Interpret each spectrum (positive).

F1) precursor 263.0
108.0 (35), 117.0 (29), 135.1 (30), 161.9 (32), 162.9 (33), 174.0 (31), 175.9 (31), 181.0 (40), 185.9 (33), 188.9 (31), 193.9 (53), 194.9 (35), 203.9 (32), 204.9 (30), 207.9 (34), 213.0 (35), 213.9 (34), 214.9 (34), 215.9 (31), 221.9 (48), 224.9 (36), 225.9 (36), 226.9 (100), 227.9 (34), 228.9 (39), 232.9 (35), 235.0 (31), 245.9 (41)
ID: Reads as inorganic or metal-containing ion. It comes off at 1.5 min.

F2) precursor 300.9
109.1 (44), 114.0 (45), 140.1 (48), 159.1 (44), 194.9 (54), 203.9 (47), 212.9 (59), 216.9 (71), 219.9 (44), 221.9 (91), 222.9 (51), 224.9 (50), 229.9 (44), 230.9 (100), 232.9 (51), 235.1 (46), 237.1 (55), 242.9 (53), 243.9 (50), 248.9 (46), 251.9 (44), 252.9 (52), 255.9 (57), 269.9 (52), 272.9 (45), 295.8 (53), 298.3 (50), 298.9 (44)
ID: Reads as inorganic or metal-containing ion. It comes off at 1.5 min.

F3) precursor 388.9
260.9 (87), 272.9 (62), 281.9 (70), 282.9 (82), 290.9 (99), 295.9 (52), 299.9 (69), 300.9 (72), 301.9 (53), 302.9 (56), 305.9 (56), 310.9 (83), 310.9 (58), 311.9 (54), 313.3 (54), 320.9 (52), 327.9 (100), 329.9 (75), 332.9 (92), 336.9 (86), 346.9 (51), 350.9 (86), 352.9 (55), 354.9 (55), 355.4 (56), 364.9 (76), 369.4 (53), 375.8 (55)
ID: Reads as inorganic or metal-containing ion. It comes off at 1.5 min.

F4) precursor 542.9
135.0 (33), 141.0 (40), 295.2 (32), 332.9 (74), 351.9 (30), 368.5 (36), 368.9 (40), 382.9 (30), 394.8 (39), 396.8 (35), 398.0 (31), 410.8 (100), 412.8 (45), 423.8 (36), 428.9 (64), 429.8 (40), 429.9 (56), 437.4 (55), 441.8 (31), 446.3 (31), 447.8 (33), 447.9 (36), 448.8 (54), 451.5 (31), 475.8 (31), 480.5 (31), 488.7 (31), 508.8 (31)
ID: Reads as inorganic or metal-containing ion. It comes off at 1.6 min.

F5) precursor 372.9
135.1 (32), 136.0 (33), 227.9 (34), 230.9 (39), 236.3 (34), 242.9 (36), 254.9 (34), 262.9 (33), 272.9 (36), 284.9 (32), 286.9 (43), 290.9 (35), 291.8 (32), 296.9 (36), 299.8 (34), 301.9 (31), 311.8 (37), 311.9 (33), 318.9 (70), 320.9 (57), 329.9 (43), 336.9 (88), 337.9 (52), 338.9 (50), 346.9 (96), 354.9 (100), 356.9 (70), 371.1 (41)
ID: Reads as inorganic or metal-containing ion. It comes off at 1.7 min.

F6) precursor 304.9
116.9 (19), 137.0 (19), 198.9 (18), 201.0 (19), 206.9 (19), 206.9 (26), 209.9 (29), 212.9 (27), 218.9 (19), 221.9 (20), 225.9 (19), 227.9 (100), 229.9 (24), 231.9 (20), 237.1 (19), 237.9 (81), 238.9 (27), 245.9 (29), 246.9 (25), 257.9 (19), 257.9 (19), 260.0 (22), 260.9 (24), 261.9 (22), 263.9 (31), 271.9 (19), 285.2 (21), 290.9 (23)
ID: Reads as inorganic or metal-containing ion. It comes off at 1.9 min.

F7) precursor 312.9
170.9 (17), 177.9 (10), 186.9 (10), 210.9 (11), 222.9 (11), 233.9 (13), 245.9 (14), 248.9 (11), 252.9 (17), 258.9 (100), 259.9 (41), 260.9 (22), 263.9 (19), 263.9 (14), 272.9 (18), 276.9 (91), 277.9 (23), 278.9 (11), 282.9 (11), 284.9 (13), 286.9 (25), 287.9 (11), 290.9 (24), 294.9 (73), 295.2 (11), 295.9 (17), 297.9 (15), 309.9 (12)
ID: Reads as inorganic or metal-containing ion. It comes off at 1.9 min.

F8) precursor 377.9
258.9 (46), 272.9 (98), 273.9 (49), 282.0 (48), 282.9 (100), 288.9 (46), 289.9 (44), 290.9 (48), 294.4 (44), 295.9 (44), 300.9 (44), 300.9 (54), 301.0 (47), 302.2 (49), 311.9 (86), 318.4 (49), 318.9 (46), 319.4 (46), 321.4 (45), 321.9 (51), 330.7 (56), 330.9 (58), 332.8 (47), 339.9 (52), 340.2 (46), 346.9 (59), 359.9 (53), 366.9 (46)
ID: Reads as inorganic or metal-containing ion. It comes off at 1.9 min.

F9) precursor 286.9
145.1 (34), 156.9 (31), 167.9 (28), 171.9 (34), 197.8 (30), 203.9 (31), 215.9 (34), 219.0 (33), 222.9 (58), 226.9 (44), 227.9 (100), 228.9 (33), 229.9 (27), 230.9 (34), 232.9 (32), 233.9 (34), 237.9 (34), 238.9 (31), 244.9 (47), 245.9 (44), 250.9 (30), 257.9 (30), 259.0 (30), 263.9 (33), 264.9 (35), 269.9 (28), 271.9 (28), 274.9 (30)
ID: Reads as inorganic or metal-containing ion. It comes off at 1.9 min.

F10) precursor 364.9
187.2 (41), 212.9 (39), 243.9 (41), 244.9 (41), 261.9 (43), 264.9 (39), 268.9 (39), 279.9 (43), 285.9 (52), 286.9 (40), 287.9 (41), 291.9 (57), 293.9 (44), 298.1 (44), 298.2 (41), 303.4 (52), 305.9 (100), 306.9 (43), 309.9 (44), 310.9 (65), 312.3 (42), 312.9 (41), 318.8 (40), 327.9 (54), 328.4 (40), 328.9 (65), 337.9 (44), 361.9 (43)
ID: Reads as inorganic or metal-containing ion. It comes off at 1.9 min.

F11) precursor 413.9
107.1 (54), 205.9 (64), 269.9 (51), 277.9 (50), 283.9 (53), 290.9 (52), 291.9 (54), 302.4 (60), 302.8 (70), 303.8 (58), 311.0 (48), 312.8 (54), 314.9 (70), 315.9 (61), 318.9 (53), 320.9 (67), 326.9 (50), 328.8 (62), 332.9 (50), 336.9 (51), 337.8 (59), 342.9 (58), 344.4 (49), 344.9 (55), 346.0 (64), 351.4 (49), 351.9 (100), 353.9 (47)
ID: Reads as inorganic or metal-containing ion. It comes off at 2.0 min.

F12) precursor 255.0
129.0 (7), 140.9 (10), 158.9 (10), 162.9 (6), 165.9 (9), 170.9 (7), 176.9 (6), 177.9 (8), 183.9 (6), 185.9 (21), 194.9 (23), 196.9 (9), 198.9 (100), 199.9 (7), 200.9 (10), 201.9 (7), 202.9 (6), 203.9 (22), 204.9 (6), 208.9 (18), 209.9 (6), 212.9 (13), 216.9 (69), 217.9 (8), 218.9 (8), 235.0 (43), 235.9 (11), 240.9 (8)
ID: Reads as inorganic or metal-containing ion. It comes off at 2.2 min.

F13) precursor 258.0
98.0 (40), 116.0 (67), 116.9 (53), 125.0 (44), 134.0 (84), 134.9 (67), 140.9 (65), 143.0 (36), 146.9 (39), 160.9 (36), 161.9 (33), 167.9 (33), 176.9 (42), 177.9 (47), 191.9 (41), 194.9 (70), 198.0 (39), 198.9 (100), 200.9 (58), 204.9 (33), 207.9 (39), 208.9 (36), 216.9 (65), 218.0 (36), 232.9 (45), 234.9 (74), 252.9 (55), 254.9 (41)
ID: Reads as inorganic or metal-containing ion. It comes off at 2.2 min.

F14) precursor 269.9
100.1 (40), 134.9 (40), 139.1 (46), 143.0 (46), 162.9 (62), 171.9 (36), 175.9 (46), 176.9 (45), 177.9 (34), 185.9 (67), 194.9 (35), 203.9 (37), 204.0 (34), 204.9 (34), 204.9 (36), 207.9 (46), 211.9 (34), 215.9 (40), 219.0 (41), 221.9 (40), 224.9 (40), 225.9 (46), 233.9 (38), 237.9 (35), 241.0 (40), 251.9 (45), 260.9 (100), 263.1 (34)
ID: Reads as inorganic or metal-containing ion. It comes off at 2.2 min.

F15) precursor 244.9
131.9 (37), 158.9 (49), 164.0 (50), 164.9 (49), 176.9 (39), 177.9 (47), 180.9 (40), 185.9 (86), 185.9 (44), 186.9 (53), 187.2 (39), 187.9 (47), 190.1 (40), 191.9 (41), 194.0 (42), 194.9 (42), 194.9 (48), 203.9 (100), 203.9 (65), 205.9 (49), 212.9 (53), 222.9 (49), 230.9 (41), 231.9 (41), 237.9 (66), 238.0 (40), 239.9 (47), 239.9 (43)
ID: Reads as inorganic or metal-containing ion. It comes off at 2.3 min.

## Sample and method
The study covers: Acropora yongei, Pocillopora damicornis, Bryopsis, Halimeda
MS platform: maXis
Study design: Laboratory experiment in which the coral Acropora yongei was placed in direct and indirect interaction with two algae species, another coral species, and cold temperature. The design tests how these interactions alter coral and algal metabolite profiles.
Method: maXis instrument
Project: coral-algae laboratory interaction experiments
